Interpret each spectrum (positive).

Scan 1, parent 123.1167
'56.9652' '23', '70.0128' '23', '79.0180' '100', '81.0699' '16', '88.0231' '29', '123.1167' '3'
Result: Tentative composition C9H15+. Some main peaks are unassigned, so the spectrum may be mixed. Elutes at 316 s.

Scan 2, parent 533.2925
'57.0703' '2' <C4H9+>, '71.0858' '2' <C5H11+>, '85.1012' '2' <C6H13+>, '89.0597' '6' <C4H9O2+>, '131.0852' '2' <C10H11+>, '133.0859' '2', '143.0338' '4' <C6H7O4+>, '145.0494' '4' <C6H9O4+>,
'145.1010' '1' <C11H13+>, '159.1169' '2' <C12H15+>, '217.1584' '2' <C15H21O+>, '225.0063' '3', '275.1102' '2' <C10H20NaO7+>, '363.1631' '3' <C14H28NaO9+>, '407.1891' '5' <C16H32NaO10+>, '475.2874' '13' <C22H44NaO9+ (C2H2O2 lost)>,
'476.2907' '1', '533.2926' '100' <C24H46NaO11+ precursor>
Result: C24H46NaO11+; most likely C24H46O11 as [M+Na]+. No structure assigned. Elutes at 317 s.
Candidates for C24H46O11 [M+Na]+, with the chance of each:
- CCCCCCCC(=O)OCCOCCOCCOCCOCCOCCOCCOCC(=O)O 44%
- CCCCC(CC)C(=O)OCCOCCOCCOCCOCCOCCOCCOCC(=O)O 11%
- something else 45%

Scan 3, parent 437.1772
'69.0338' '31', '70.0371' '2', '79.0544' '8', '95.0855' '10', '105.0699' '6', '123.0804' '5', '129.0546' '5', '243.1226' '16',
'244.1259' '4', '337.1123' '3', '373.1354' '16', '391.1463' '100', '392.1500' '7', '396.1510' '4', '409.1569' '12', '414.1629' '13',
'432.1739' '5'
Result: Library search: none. No confident formula. By mass alone: 105.0699 C8H9+, 95.0855 C7H11+, 79.0544 C6H7+, 69.0338 C4H5O+. Elutes at 318 s.

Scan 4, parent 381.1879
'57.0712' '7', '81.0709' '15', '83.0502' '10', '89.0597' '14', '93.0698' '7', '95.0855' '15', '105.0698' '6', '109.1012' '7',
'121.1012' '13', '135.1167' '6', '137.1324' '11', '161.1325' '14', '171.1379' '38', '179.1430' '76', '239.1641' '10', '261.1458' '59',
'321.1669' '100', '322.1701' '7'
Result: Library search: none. Tentative formulas, best first: C18H30NaO7+ 0.23. Neutral losses: C2H4O2 to 321.1669. By mass alone: 171.1379 C10H19O2+, 161.1325 C12H17+, 137.1324 C10H17+, 135.1167 C10H15+, 121.1012 C9H13+, 109.1012 C8H13+, 105.0698 C8H9+, 95.0855 C7H11+, 93.0698 C7H9+, 89.0597 C4H9O2+. Elutes at 318 s.

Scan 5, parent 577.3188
'57.0703' '9' <C4H9+>, '71.0858' '11' <C5H11+>, '73.0650' '3' <C4H9O+>, '85.1013' '12' <C6H13+>, '89.0598' '32' <C4H9O2+>, '99.0440' '4' <C5H7O2+>, '133.0859' '13', '143.0340' '24' <C6H7O4+>,
'145.0496' '18' <C6H9O4+>, '177.1120' '3' <C8H17O4+>, '195.1224' '4' <C8H19O5+>, '206.9960' '5', '225.0065' '16', '229.1600' '3', '239.1488' '3' <C10H23O6+>, '319.1361' '3' <C12H24NaO8+>,
'519.3142' '12', '577.3198' '100' <C26H50NaO12+ precursor>
Result: C26H50NaO12+; most likely C26H50O12 as [M+Na]+. No structure assigned. Elutes at 319 s.
Candidates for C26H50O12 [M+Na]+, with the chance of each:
- CCCCCCCC(=O)OCCOCCOCCOCCOCCOCCOCCOCCOCC(=O)O 33%
- CCCCC(CC)C(=O)OCCOCCOCCOCCOCCOCCOCCOCCOCC(=O)O 19%
- something else 48%

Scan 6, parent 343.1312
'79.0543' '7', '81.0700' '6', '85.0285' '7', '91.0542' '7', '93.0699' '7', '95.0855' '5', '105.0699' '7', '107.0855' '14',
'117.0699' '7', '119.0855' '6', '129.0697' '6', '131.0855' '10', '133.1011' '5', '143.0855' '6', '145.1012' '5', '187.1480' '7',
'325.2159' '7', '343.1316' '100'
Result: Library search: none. No confident formula. By mass alone: 145.1012 C11H13+, 143.0855 C11H11+, 131.0855 C10H11+, 129.0697 C10H9+, 119.0855 C9H11+, 117.0699 C9H9+, 107.0855 C8H11+, 105.0699 C8H9+, 95.0855 C7H11+, 93.0699 C7H9+, 91.0542 C7H7+, 85.0285 C4H5O2+, 81.0700 C6H9+, 79.0543 C6H7+. Commonly read as 91.0542 (benzyl or tropylium), though other structures fit. Elutes at 319 s.

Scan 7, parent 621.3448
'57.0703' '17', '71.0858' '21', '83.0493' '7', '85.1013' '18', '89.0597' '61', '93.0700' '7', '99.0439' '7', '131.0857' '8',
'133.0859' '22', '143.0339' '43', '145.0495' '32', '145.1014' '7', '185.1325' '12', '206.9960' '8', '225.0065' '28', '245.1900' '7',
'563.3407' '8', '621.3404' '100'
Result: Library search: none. No confident formula. By mass alone: 145.1014 C11H13+, 145.0495 C6H9O4+, 143.0339 C6H7O4+, 131.0857 C10H11+, 99.0439 C5H7O2+, 93.0700 C7H9+, 89.0597 C4H9O2+, 85.1013 C6H13+, 83.0493 C5H7O+, 71.0858 C5H11+, 57.0703 C4H9+. Commonly read as 89.0597 (polyethylene glycol unit), though other structures fit. Elutes at 320 s.

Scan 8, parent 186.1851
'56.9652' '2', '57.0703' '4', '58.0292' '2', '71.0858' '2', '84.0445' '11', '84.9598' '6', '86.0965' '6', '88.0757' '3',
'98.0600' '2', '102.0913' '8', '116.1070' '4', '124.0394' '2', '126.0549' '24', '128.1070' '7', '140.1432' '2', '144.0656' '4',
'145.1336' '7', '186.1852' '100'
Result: Tentative composition C11H24NO+. Elutes at 320 s.

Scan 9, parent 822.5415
'57.0703' '4' <C4H9+>, '87.0441' '4', '89.0597' '22' <C4H9O2+>, '133.0859' '13', '171.1380' '100' <C10H19O2+>, '172.1413' '4', '177.1122' '3'
Result: Likely CCCCCCCC(=O)OCCOCCOCCOCCOCCOCCOCCOCCOCCOCCOCCOCCOCCOCCOCCO (C38H76O17, [M+NH4]+). Class: Fatty Acyls. Elutes at 320 s.
Candidates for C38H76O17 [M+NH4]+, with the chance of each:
- CCCCCCCC(=O)OCCOCCOCCOCCOCCOCCOCCOCCOCCOCCOCCOCCOCCOCCOCCO 73%
- CCCCC(CC)C(=O)OCCOCCOCCOCCOCCOCCOCCOCCOCCOCCOCCOCCOCCOCCOCCO 4%
- something else 23%

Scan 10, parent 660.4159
'57.0703' '3', '87.0441' '5' <C4H7O2+>, '89.0598' '11' <C4H9O2+>, '103.0390' '16' <C4H7O3+>, '133.0859' '6', '171.1380' '100' <C10H19O2+>, '172.1413' '4', '343.1315' '2'
Result: Likely CCCCCCCC(=O)OCCOCCOCCOCCOCCOCCOCCOCCOCCOCCOCC(=O)O (C30H58O14, [M+NH4]+). Class: Carboxylic acids and derivatives. Elutes at 321 s.
Candidates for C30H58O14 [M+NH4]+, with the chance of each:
- CCCCCCCC(=O)OCCOCCOCCOCCOCCOCCOCCOCCOCCOCCOCC(=O)O 72%
- something else 28%

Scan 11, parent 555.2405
'67.0546' '15' <C5H7+>, '79.0544' '15' <C6H7+>, '81.0700' '12' <C6H9+>, '85.0285' '7' <C4H5O2+>, '91.0542' '15' <C7H7+>, '93.0699' '14' <C7H9+>, '95.0855' '13' <C7H11+>, '105.0699' '13' <C8H9+>,
'107.0855' '12' <C8H11+>, '117.0699' '36' <C9H9+>, '119.0855' '13' <C9H11+>, '131.0855' '49' <C10H11+>, '145.1012' '39' <C11H13+>, '173.1325' '100' <C13H17+>, '375.1772' '10' <C19H28NaO6+>, '435.1971' '15' <C21H32NaO8+>,
'495.2189' '31' <C23H36NaO10+ (C2H4O2 lost)>, '555.2394' '45' <C25H40NaO12+ precursor>
Result: C25H40NaO12+; most likely C25H40O12 as [M+Na]+. No structure assigned. This ion alone may not settle the call. Elutes at 322 s.

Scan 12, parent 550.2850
'67.0545' '8' <C5H7+>, '69.0701' '3', '79.0543' '7' <C6H7+>, '81.0700' '5' <C6H9+>, '91.0542' '7' <C7H7+>, '93.0698' '6' <C7H9+>, '95.0854' '7' <C7H11+>, '105.0698' '6' <C8H9+>,
'107.0854' '5' <C8H11+>, '117.0698' '21' <C9H9+>, '119.0854' '7' <C9H11+>, '131.0854' '30' <C10H11+>, '145.1011' '24' <C11H13+>, '173.1324' '100' <C13H17+>, '174.1357' '5', '233.1535' '10' <C15H21O2+>
Result: C25H44NO12+; most likely C25H40O12 as [M+NH4]+. No structure assigned. Elutes at 322 s.

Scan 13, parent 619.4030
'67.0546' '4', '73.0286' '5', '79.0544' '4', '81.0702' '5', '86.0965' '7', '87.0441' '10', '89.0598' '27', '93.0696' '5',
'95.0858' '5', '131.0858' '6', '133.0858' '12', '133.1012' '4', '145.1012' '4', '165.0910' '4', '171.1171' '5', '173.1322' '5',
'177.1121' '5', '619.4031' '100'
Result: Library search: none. No confident formula. By mass alone: 173.1322 C13H17+, 171.1171 C13H15+, 145.1012 C11H13+, 131.0858 C10H11+, 95.0858 C7H11+, 93.0696 C7H9+, 89.0598 C4H9O2+, 87.0441 C4H7O2+, 86.0965 C5H12N+, 81.0702 C6H9+, 79.0544 C6H7+, 73.0286 C3H5O2+, 67.0546 C5H7+. Commonly read as 89.0598 (polyethylene glycol unit), 86.0965 (leucine or isoleucine immonium), though other structures fit. Elutes at 323 s.

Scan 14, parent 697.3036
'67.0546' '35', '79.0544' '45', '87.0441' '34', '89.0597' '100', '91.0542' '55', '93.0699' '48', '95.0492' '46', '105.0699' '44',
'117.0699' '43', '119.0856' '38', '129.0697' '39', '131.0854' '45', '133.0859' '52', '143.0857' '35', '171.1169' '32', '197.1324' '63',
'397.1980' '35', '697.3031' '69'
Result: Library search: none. Tentative formulas, best first: C27H54O18P+ 0.26; C29H49N2O17+ 0.18; C32H50NaO15+ 0.13. By mass alone: 171.1169 C13H15+, 143.0857 C11H11+, 131.0854 C10H11+, 129.0697 C10H9+, 119.0856 C9H11+, 117.0699 C9H9+, 105.0699 C8H9+, 95.0492 C6H7O+, 93.0699 C7H9+, 91.0542 C7H7+, 89.0597 C4H9O2+, 87.0441 C4H7O2+, 79.0544 C6H7+, 67.0546 C5H7+. Commonly read as 91.0542 (benzyl or tropylium), 89.0597 (polyethylene glycol unit), though other structures fit. Elutes at 324 s.

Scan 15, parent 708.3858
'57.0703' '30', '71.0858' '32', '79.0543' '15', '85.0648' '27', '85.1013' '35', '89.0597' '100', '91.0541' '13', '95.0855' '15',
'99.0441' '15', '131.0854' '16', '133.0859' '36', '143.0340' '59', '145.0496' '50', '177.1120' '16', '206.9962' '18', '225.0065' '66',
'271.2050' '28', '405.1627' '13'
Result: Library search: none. No confident formula. By mass alone: 145.0496 C6H9O4+, 143.0340 C6H7O4+, 131.0854 C10H11+, 99.0441 C5H7O2+, 95.0855 C7H11+, 91.0541 C7H7+, 89.0597 C4H9O2+, 85.1013 C6H13+, 85.0648 C5H9O+, 79.0543 C6H7+, 71.0858 C5H11+, 57.0703 C4H9+. Commonly read as 89.0597 (polyethylene glycol unit), though other structures fit. Elutes at 324 s.

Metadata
Organism: Homo sapiens
Acquired on: Q Exactive
Study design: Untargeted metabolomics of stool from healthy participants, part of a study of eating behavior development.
Material: stool
Clinical group: healthy
Method: C18 RP-UHPLC, Q Exactive, positive mode
Extract: ethanol-water (9:1)
Study: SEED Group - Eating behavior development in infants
